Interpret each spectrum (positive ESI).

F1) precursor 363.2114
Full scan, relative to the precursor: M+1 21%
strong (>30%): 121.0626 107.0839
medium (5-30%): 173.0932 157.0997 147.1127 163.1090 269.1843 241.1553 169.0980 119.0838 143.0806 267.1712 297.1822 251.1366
By mass alone: 157.0997 C12H13+, 119.0838 C9H11+, 107.0839 C8H11+. Eluted at 4.6 min. Collision energy 27.

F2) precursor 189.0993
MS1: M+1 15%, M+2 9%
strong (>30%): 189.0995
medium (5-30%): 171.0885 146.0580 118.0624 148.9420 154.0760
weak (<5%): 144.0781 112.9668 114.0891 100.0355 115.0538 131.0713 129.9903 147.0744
Mass differences fit H2O to 171.0885, CH3NO to 144.0781. Eluted at 4.6 min. Collision energy 13.

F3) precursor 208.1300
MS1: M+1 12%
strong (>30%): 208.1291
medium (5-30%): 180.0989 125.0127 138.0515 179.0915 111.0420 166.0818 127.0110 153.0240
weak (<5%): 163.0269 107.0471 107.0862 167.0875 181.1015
Mass differences fit C2H4 to 180.0989. Eluted at 4.7 min. Collision energy 14.

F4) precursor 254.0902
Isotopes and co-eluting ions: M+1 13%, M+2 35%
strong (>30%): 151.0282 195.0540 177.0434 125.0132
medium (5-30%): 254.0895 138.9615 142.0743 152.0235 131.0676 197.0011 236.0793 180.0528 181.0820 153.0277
Mass differences fit H2O to 236.0793. Tentative formulas, best first: C14H12N3O2+, score 0.86. Top candidate: [M+H]+ of C14H11N3O2. If C14H12N3O2+: fragment formulas: 236.0793 C14H10N3O+, 195.0540 C12H7N2O+. Eluted at 4.7 min. Collision energy 18.

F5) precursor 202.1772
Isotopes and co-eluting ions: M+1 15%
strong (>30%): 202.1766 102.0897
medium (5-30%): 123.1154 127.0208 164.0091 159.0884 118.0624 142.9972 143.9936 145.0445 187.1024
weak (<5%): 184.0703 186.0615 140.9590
Unassigned. Eluted at 4.8 min. Collision energy 14.

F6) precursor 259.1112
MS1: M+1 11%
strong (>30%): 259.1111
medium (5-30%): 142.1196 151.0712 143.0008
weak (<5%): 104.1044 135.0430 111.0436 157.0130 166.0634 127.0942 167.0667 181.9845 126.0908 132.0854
By mass alone: 126.0908 C7H12NO+, 111.0436 C6H7O2+. Eluted at 4.8 min. Collision energy 18.

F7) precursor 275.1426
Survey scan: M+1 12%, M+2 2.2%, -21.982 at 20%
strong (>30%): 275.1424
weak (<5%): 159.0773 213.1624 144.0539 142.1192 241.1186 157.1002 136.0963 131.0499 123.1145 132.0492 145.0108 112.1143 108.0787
By mass alone: 157.1002 C12H13+, 136.0963 C5H14NO3+. Eluted at 4.8 min. Collision energy 20.

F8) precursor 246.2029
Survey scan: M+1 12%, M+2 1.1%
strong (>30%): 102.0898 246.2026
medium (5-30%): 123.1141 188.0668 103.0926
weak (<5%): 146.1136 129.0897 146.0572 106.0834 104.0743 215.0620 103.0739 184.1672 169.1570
Ion C13H28NO3+, likely [M+H]+ of C13H27NO3; structure open. This scan alone may not settle the call. Eluted at 4.9 min. Collision energy 17.
Chance of each structure: CC1(C)CC(O)CC(C)(C)N1CCOCCO as [M+H]+ (in silico) (0.13); CC1(C)CC(O)CC(C)(C)N1C(C)(O)CCO as [M+H]+ (0.03); CC(C)(O)CON1C(C)(C)CC(O)CC1(C)C as [M+H]+ (0.03); CC1(C)CC(O)CC(C)(C)[N+]1(CCO)CCO as [M]+ (0.03); something else (0.78)
Assigned peaks: 102.0898 = C5H12NO+; 129.0897 = C7H13O2+; 246.2026 = C13H28NO3+ (precursor)

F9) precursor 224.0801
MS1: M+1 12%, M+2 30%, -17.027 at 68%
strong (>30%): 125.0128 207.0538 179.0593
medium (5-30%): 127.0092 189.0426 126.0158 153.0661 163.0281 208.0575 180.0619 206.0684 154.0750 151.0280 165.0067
Mass differences fit NH3 to 207.0538, CH3NO to 179.0593. Tentative formulas, best first: C10H11FN3O2+, score 0.08. Eluted at 4.9 min. Collision energy 15.

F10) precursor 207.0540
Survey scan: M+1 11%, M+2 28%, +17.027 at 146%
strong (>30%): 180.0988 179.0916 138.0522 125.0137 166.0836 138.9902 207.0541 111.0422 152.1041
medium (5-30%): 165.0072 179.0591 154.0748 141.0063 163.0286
Mass differences fit CO to 179.0591, C3H6 to 165.0072. Eluted at 4.9 min. Collision energy 14.1.

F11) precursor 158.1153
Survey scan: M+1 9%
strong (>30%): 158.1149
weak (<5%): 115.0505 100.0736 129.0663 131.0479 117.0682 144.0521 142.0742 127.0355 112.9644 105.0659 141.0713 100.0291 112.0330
Unknown. Eluted at 5.0 min. Collision energy 10.

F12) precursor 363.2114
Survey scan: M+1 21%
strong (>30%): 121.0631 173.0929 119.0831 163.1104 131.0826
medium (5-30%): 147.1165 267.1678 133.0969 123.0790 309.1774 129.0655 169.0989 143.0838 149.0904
Tentative composition C19H32NaO5+. The call may need more than this one scan. Eluted at 5.0 min. Collision energy 27.
Assigned peaks: 121.0631 = C8H9O+; 123.0790 = C8H11O+; 143.0838 = C11H11+; 147.1165 = C11H15+; 163.1104 = C11H15O+; 169.0989 = C13H13+; 173.0929 = C10H14NaO+

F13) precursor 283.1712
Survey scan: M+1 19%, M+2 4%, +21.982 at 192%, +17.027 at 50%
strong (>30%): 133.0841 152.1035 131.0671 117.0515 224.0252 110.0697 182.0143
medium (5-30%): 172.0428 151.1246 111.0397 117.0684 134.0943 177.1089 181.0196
Tentative composition C12H27O7+. This scan alone may not settle the call. Much of the strong signal is not assigned to this ion. Eluted at 5.0 min. Collision energy 20.

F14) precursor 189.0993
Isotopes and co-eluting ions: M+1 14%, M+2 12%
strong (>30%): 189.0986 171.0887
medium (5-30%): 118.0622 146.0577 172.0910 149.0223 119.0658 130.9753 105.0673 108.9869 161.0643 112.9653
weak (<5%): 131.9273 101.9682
Mass differences fit H2O to 171.0887. Eluted at 5.0 min. Collision energy 13.

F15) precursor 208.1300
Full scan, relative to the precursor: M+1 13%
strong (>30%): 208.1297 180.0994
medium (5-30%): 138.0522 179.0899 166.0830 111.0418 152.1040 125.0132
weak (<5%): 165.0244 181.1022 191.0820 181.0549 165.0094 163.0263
Mass differences fit C2H4 to 180.0994, C3H6 to 166.0830. Eluted at 5.0 min. Collision energy 14.

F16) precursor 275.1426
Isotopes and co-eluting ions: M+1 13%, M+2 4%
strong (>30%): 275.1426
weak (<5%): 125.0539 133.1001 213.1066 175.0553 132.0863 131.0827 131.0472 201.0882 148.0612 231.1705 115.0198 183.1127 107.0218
Not annotated. Eluted at 5.0 min. Collision energy 20.

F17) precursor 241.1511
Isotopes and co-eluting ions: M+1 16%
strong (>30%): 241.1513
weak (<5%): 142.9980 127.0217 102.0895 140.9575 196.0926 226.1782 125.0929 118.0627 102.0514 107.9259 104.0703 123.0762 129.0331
Mass differences fit C2H7N to 196.0926. By mass alone: 104.0703 C4H10NO2+. Eluted at 5.1 min. Collision energy 17.

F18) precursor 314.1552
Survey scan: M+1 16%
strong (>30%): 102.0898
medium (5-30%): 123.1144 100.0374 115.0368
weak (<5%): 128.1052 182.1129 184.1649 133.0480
Tentative composition C13H25NNaO6+. Another ion of the same compound would help confirm this. Eluted at 5.1 min. Collision energy 23.
Assigned peaks: 102.0898 = C5H12NO+

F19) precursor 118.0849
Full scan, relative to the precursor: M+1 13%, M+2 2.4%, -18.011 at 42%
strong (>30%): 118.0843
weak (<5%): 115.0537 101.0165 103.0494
Tentative composition C5H12NO2+. This scan alone may not settle the call. Eluted at 5.2 min. Collision energy 7.

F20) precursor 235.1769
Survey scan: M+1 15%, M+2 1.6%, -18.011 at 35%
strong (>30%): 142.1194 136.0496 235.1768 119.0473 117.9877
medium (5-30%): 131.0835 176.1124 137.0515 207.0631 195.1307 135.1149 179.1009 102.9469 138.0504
By mass alone: 135.1149 C10H15+, 131.0835 C10H11+. Eluted at 5.2 min. Collision energy 16.

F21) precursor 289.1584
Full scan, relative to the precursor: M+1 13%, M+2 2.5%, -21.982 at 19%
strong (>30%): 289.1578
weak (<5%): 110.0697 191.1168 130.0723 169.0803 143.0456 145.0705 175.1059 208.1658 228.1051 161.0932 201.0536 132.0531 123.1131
By mass alone: 110.0697 C5H8N3+. Eluted at 5.2 min. Collision energy 21.

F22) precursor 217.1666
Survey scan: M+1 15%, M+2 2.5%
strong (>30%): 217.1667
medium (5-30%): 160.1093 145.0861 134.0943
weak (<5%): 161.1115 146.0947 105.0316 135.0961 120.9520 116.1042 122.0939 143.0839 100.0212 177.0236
By mass alone: 146.0947 C10H12N+, 143.0839 C11H11+. Eluted at 5.2 min. Collision energy 15.

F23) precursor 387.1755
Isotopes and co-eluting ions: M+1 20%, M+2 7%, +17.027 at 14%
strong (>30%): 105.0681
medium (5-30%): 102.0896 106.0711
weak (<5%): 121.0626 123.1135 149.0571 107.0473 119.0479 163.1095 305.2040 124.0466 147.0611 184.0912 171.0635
Tentatively Cc1ccc(C2OC3COC(c4ccc(C)cc4)OC3C(C(O)CO)O2)cc1 (C22H26O6, [M+H]+). This scan alone may not settle the call. Eluted at 5.2 min. Collision energy 29.
Chance of each structure for C22H26O6 [M+H]+: Cc1ccc(C2OC3COC(c4ccc(C)cc4)OC3C(C(O)CO)O2)cc1 (0.51); Cc1ccc(C2OCC(C(O)C(O)C3COC(c4ccc(C)cc4)O3)O2)cc1 (0.03); something else (0.46)
Assigned peaks: 105.0681 = C8H9+

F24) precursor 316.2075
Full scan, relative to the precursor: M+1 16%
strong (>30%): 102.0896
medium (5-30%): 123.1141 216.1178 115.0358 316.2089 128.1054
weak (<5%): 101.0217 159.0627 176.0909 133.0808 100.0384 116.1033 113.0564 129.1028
Ion C16H30NO5+, likely [M+H]+ of C16H29NO5; structure open. This scan alone may not settle the call. Eluted at 5.3 min. Collision energy 23.
Chance of each structure for C16H29NO5 [M+H]+: COC(=O)CCC(=O)OCCN1C(C)(C)CC(O)CC1(C)C (0.49); C=C(CC(=O)OC)OOCCN1C(C)(C)CC(O)CC1(C)C (0.06); COC(=O)CCC(=O)OCCN1C(C)(C)CCC(O)C1(C)C (0.04); something else (0.41)
Assigned peaks: 102.0896 = C5H12NO+; 128.1054 = C7H14NO+; 316.2089 = C16H30NO5+ (precursor)

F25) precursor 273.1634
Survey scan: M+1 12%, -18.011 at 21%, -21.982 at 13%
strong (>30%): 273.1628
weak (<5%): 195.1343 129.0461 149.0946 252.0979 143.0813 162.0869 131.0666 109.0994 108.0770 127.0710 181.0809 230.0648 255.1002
By mass alone: 109.0994 C8H13+. Eluted at 5.3 min. Collision energy 19.

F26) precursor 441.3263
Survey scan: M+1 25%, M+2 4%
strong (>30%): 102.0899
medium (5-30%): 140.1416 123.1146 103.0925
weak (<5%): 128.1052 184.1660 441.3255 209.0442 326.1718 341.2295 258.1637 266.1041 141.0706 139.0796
Ion C24H45N2O5+, likely [M+H]+ of C24H44N2O5; structure open. Class: Piperidines. Eluted at 5.3 min. Collision energy 33.
Chance of each structure for C24H44N2O5 [M+H]+: CC1(C)CC(OC(=O)CCC(=O)OC2CC(C)(C)N(CCO)C(C)(C)C2)CC(C)(C)N1 (in silico) (0.16); something else (0.84)
Assigned peaks: 102.0899 = C5H12NO+; 128.1052 = C7H14NO+; 140.1416 = C9H18N+; 441.3255 = C24H45N2O5+ (precursor)

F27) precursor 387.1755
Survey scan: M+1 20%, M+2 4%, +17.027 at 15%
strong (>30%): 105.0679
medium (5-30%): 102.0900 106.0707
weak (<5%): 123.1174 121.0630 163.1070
Tentative composition C22H27O6+. This scan alone may not settle the call. Much of the strong signal is not assigned to this ion. Eluted at 5.4 min. Collision energy 29.

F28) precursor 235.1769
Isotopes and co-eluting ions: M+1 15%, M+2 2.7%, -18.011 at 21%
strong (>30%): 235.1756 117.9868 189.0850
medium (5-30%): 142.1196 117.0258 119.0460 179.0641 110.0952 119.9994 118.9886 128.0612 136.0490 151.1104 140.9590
By mass alone: 110.0952 C7H12N+. Eluted at 5.4 min. Collision energy 16.

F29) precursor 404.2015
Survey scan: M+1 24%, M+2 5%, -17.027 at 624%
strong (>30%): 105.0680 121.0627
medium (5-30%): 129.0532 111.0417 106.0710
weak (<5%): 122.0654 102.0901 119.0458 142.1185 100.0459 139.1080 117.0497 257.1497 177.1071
Tentative composition C22H30NO6+. Another ion of the same compound would help confirm this. Much of the strong signal is not assigned to this ion. Eluted at 5.4 min. Collision energy 30.

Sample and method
Organism: Homo sapiens
MS platform: Agilent 6550 QTOF
Sample metadata: material: follicular fluid; method: RPLC positive mode; clinical group: unexplained infertility; sample source: Follicular fluid; fertility status: UI
Data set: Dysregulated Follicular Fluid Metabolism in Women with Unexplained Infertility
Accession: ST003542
